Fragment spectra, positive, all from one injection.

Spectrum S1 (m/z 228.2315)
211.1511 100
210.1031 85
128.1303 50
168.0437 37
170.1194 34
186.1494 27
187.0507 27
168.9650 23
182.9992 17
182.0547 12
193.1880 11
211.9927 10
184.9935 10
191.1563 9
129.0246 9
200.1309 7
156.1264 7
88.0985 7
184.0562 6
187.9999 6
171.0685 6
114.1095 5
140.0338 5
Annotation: Ion formula probably C14H30NO+. tR 4715 s.

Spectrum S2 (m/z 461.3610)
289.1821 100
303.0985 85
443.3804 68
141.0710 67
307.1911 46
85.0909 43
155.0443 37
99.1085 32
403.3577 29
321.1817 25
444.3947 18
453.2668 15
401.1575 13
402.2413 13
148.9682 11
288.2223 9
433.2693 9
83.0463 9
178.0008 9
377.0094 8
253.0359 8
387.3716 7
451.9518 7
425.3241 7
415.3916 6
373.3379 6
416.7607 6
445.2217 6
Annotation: The ion is C29H49O4+. A better scan would help confirm this. tR 4694 s.

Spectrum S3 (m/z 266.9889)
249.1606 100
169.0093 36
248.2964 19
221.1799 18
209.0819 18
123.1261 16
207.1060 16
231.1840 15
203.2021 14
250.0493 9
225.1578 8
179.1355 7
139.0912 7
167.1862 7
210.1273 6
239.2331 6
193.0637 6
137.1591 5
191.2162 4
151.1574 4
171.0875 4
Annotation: Likely inorganic or metal-containing ion. A better scan would help confirm this. tR 4688 s.

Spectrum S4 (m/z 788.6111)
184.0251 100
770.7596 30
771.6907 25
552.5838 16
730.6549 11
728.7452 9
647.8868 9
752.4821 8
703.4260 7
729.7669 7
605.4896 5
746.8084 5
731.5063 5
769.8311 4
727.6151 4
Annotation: Ion formula probably C44H87NO8P+. A better scan would help confirm this. tR 4707 s.

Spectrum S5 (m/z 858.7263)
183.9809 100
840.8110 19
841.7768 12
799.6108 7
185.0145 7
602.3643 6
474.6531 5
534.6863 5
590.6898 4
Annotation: Ion formula probably C50H101NO7P+. This ion alone may not settle the call. tR 4680 s.

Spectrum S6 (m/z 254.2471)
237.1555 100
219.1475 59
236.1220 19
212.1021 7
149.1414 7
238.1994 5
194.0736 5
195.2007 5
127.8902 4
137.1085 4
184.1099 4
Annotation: The ion is C16H32NO+. A better scan would help confirm this. Some main peaks are unassigned, so the spectrum may be mixed. tR 4708 s.

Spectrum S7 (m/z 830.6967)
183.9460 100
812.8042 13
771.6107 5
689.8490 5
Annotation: Ion formula probably C48H97NO7P+. A better scan would help confirm this. Some main peaks are unassigned, so the spectrum may be mixed. tR 4696 s.

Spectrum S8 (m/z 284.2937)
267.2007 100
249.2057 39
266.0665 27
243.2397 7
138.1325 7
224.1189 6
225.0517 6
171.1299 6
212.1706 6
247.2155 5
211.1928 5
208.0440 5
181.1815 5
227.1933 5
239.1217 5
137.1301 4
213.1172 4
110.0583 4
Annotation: Ion formula probably C18H38NO+. tR 4672 s.

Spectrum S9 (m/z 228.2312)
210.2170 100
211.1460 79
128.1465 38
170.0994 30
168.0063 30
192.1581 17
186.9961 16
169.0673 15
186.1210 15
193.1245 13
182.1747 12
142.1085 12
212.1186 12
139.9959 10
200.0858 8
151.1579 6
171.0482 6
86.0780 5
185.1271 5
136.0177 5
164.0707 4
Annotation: Ion formula probably C14H30NO+. tR 4653 s.

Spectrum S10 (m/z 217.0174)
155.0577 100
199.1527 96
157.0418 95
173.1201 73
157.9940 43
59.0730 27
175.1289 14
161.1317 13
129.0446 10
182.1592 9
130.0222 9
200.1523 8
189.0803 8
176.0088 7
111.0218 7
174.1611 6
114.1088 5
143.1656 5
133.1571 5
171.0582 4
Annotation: Low-mass fragments fit 129.0446 C8H5N2+. tR 4669 s.

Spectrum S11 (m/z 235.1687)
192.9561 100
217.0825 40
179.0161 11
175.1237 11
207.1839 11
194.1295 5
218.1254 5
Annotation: Ion formula probably C15H23O2+. A better scan would help confirm this. Some main peaks are unassigned, so the spectrum may be mixed. tR 4665 s.

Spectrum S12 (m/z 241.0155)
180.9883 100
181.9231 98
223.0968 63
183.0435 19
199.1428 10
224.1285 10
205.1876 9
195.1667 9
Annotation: Likely inorganic or metal-containing ion. A better scan would help confirm this. tR 4678 s.

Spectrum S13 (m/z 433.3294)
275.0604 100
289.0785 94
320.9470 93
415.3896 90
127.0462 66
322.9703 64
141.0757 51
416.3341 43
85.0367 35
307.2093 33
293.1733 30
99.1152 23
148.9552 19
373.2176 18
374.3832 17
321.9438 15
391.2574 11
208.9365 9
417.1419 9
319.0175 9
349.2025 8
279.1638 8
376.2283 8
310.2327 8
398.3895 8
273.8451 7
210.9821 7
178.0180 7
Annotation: Ion formula probably C27H45O4+. Some main peaks are unassigned, so the spectrum may be mixed. tR 4662 s.

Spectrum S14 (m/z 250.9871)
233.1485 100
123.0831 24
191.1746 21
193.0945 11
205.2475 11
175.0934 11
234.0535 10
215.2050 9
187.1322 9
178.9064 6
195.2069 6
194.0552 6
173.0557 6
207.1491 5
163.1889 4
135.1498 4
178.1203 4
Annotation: Likely inorganic or metal-containing ion. A better scan would help confirm this. tR 4661 s.

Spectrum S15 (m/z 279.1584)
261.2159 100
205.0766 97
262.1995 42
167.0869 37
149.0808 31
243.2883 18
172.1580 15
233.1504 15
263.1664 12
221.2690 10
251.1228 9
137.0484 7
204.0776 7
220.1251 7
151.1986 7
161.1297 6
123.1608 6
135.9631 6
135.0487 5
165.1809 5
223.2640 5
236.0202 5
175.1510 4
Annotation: The ion is C16H23O4+. A better scan would help confirm this. Some main peaks are unassigned, so the spectrum may be mixed. tR 4706 s.

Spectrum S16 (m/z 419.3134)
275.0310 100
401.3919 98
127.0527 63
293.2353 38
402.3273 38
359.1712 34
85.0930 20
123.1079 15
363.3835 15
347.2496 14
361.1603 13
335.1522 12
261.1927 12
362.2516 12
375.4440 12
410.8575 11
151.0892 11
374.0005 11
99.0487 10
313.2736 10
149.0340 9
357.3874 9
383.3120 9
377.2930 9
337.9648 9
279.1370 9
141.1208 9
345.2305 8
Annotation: Ion formula probably C26H43O4+. A better scan would help confirm this. Some main peaks are unassigned, so the spectrum may be mixed. tR 4698 s.

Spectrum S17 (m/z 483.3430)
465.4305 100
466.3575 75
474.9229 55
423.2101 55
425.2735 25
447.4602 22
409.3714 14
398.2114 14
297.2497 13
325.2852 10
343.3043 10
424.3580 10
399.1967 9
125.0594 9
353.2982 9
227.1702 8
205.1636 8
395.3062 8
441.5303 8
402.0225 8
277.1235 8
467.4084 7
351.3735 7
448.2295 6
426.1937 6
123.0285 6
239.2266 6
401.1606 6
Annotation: Ion formula probably C29H48NaO4+. This ion alone may not settle the call. tR 4671 s.

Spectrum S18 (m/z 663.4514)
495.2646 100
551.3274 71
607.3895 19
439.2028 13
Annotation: [M+H]+ of C42H63O4P; best candidate, uncertain: Tris(2,4-di-tert-butylphenyl)phosphate, CC(C)(C)c1ccc(OP(=O)(Oc2ccc(C(C)(C)C)cc2C(C)(C)C)Oc2ccc(C(C)(C)C)cc2C(C)(C)C)c(C(C)(C)C)c1. Class: Organic phosphoric acids and derivatives. tR 4710 s.
Possible structures for C42H63O4P [M+H]+ (probability): 54% Tris(2,4-di-tert-butylphenyl)phosphate, CC(C)(C)c1ccc(OP(=O)(Oc2ccc(C(C)(C)C)cc2C(C)(C)C)Oc2ccc(C(C)(C)C)cc2C(C)(C)C)c(C(C)(C)C)c1; 4% tris(3,5-ditert-butylphenyl) phosphate, CC(C)(C)c1cc(OP(=O)(Oc2cc(C(C)(C)C)cc(C(C)(C)C)c2)Oc2cc(C(C)(C)C)cc(C(C)(C)C)c2)cc(C(C)(C)C)c1; 42% none of these
Annotated peaks: m/z 439.2028 C26H32O4P+; m/z 495.2646 C30H40O4P+ (C12H24 lost); m/z 551.3274 C34H48O4P+ (C8H16 lost); m/z 607.3895 C38H56O4P+ (C4H8 lost)

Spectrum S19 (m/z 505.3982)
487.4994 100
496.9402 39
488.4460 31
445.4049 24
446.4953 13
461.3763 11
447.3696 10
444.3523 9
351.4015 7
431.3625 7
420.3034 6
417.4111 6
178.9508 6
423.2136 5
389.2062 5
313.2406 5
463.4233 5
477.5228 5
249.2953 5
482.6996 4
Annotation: Ion formula probably C30H53N2O4+. A better scan would help confirm this. tR 4702 s.

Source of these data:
Organism: Homo sapiens
Acquired on: LTQ Orbitrap Velos
Treatment: MERS-CoV expressing RFP infection
Material: Calu-3 2B4 cells
Time: 24 hours
Method: lipidomics, positive mode
Dataset: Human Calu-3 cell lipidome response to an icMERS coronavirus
